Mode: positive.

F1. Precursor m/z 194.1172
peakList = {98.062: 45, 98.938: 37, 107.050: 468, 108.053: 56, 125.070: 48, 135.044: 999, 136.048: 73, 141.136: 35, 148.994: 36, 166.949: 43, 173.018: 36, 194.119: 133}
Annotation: Ion formula probably C11H16NO2+. The call may need more than this one scan. Eluted at 75 s.
Annotated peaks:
- m/z 107.050 C7H7O+
- m/z 135.044 C8H7O2+
- m/z 194.119 precursor

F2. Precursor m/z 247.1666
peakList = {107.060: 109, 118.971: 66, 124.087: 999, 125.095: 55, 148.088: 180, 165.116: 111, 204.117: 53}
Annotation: Ion formula probably C12H19N6+. Eluted at 512 s.
Annotated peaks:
- m/z 107.060 C6H7N2+
- m/z 124.087 C6H10N3+
- m/z 148.088 C8H10N3+

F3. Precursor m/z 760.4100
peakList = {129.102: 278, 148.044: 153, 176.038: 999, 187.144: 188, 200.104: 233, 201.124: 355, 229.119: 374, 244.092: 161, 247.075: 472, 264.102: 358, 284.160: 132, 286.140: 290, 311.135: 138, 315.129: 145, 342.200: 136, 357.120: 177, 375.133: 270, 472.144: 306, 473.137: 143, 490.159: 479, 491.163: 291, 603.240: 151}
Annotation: By mass alone: 129.102 C6H13N2O+. Eluted at 409 s.

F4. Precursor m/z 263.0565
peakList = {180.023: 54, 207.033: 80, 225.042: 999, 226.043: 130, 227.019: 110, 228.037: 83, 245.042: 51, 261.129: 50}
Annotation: Likely siloxane background ion. Eluted at 415 s.

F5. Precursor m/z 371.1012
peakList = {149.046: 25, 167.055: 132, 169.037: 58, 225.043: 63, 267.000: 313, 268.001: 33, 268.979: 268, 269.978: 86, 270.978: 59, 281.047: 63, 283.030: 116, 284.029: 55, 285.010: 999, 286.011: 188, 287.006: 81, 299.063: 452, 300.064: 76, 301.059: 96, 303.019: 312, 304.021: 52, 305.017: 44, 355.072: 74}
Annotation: Likely siloxane background ion. Eluted at 580 s.

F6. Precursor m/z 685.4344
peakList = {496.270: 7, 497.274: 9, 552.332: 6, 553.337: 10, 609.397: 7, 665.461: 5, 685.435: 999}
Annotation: Ion formula probably C42H63NaO4P+. This ion alone may not settle the call. Eluted at 592 s.

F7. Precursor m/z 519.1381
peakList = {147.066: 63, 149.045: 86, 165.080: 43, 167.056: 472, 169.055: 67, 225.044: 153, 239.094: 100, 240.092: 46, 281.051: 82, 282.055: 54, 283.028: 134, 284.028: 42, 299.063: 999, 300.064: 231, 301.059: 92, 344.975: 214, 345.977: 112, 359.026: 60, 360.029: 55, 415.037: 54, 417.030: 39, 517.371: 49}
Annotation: Likely siloxane background ion. Eluted at 580 s.

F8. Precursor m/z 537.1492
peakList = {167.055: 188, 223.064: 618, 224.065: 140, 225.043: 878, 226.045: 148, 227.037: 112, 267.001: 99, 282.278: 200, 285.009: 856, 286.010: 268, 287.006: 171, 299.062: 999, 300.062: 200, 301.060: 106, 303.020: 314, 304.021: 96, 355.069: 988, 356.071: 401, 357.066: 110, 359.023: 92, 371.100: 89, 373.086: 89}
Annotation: Likely siloxane background ion. Eluted at 580 s.

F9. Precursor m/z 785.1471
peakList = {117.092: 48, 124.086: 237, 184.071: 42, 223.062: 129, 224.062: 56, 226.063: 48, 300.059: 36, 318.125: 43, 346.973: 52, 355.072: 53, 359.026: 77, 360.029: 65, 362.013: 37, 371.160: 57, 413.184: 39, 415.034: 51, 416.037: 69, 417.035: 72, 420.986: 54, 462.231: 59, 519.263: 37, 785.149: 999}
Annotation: By mass alone: 124.086 C6H10N3+, 117.092 C6H13O2+. Eluted at 583 s.

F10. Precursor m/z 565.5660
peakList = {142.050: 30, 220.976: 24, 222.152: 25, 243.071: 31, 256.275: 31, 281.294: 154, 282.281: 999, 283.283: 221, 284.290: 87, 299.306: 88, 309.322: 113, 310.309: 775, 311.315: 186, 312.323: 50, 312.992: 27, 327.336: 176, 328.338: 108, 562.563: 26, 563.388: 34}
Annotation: Composition C36H73N2O2+; not identified further. A better scan would help confirm this. Eluted at 585 s.

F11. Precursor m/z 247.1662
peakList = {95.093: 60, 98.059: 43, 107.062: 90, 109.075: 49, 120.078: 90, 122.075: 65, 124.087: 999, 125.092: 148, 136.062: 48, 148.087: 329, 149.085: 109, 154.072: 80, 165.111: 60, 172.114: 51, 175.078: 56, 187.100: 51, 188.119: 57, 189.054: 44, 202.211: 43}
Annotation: Ion formula probably C12H19N6+. This ion alone may not settle the call. Eluted at 576 s.
Annotated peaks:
- m/z 124.087 C6H10N3+
- m/z 136.062 C5H6N5+
- m/z 148.087 C8H10N3+

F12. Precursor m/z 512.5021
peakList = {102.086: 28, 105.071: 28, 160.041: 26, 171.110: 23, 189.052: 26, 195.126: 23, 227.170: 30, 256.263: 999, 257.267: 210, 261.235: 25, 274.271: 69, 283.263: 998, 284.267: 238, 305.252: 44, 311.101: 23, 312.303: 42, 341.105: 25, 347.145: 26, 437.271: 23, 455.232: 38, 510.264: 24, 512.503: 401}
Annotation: Composition C32H66NO3+; not identified further. A better scan would help confirm this. Eluted at 557 s.
Annotated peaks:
- m/z 256.263 C16H34NO+
- m/z 283.263 C18H35O2+
- m/z 512.503 precursor

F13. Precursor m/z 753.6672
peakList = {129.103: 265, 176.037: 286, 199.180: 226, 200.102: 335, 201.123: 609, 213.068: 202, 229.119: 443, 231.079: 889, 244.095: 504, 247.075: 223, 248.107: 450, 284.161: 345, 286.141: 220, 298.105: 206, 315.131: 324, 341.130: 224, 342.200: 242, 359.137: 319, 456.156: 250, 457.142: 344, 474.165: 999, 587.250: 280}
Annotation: By mass alone: 129.103 C6H13N2O+. Eluted at 427 s.

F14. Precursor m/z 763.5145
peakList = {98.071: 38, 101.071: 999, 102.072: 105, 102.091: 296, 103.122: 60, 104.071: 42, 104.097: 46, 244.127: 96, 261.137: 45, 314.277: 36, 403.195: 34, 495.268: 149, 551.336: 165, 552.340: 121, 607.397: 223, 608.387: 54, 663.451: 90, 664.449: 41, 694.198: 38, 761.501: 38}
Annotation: By mass alone: 103.122 C5H15N2+, 102.091 C5H12NO+, 101.071 C4H9N2O+. Eluted at 592 s.

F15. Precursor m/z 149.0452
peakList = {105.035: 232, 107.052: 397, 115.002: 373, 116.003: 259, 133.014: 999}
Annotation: Ion formula probably C6H13S2+. Some main peaks are unassigned, so the spectrum may be mixed. Eluted at 321 s.

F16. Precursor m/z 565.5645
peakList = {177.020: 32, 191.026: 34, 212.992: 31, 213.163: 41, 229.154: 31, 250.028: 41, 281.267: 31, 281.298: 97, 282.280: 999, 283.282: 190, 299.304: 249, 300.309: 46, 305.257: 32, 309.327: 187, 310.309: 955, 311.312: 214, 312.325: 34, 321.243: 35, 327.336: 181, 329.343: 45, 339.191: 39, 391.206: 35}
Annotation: Likely N-[2-(hexadecanoylamino)ethyl]octadecanamide, CCCCCCCCCCCCCCCCCC(=O)NCCNC(=O)CCCCCCCCCCCCCCC or a close isomer (C36H72N2O2, [M+H]+). Class: Fatty Acyls. Eluted at 546 s.
Structure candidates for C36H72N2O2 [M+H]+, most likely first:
- N-[2-(hexadecanoylamino)ethyl]octadecanamide, CCCCCCCCCCCCCCCCCC(=O)NCCNC(=O)CCCCCCCCCCCCCCC: 73%
- none of these: 27%
Annotated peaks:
- m/z 213.163 C16H21+
- m/z 282.280 C18H36NO+
- m/z 299.304 C18H39N2O+
- m/z 309.327 C20H41N2+
- m/z 310.309 C20H40NO+
- m/z 327.336 C20H43N2O+

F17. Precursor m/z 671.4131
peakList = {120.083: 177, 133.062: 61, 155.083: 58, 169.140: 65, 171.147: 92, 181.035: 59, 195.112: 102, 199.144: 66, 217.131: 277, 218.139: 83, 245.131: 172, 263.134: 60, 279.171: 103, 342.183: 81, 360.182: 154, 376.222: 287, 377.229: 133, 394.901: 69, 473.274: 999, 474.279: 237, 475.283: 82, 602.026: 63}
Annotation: Tentatively CC(C)CC(NC(=O)C(Cc1ccccc1)NC(=O)C1CCCN1C(=O)C1CCCN1C(=O)C(NC(=O)C(N)C(C)C)C(C)C)C(=O)O or a related isomer (C35H54N6O7, [M+H]+). Class: Polypeptides. Eluted at 307 s.
Structure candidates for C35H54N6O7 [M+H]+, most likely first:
- CC(C)CC(NC(=O)C(Cc1ccccc1)NC(=O)C1CCCN1C(=O)C1CCCN1C(=O)C(NC(=O)C(N)C(C)C)C(C)C)C(=O)O: 55%
- CCC(C)C(NC(=O)C(Cc1ccccc1)NC(=O)C1CCCN1C(=O)C1CCCN1C(=O)C(NC(=O)C(N)C(C)C)C(C)C)C(=O)O (in silico): 5%
- none of these: 40%
Annotated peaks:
- m/z 181.035 C6H5N4O3+
- m/z 195.112 C10H15N2O2+
- m/z 199.144 C10H19N2O2+
- m/z 263.134 C9H19N4O5+
- m/z 279.171 C15H23N2O3+
- m/z 376.222 C20H30N3O4+

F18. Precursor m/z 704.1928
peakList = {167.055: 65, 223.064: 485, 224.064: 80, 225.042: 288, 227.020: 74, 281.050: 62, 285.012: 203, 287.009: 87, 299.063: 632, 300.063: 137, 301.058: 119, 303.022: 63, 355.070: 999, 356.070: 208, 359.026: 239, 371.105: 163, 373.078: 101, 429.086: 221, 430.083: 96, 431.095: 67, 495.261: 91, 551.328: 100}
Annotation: Likely siloxane background ion. Eluted at 588 s.

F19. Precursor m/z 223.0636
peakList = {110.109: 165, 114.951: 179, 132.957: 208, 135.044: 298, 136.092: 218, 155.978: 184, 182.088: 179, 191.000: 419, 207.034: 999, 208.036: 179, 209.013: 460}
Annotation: Likely siloxane background ion. Eluted at 556 s.

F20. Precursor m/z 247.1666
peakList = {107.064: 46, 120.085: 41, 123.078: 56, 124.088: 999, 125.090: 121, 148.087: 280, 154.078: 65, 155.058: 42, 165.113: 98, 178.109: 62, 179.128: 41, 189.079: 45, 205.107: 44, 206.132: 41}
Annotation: Ion formula probably C12H19N6+. This ion alone may not settle the call. Eluted at 543 s.
Annotated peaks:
- m/z 124.088 C6H10N3+
- m/z 148.087 C8H10N3+
- m/z 165.113 C8H13N4+
- m/z 178.109 C8H12N5+

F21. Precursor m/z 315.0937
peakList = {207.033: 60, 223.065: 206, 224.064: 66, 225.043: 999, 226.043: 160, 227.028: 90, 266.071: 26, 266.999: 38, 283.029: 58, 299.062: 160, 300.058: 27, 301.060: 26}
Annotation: Likely siloxane background ion. Eluted at 473 s.

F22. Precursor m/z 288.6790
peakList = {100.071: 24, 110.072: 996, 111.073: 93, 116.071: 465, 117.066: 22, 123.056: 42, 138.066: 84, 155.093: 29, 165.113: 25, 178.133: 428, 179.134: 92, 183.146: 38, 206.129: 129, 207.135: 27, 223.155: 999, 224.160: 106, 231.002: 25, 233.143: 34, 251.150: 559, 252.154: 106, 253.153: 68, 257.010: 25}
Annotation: Unassigned. Eluted at 257 s.

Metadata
MS platform: maXis
Sample: run type: blank; method: C18 reversed phase, maXis Q-TOF, ESI positive
Dataset: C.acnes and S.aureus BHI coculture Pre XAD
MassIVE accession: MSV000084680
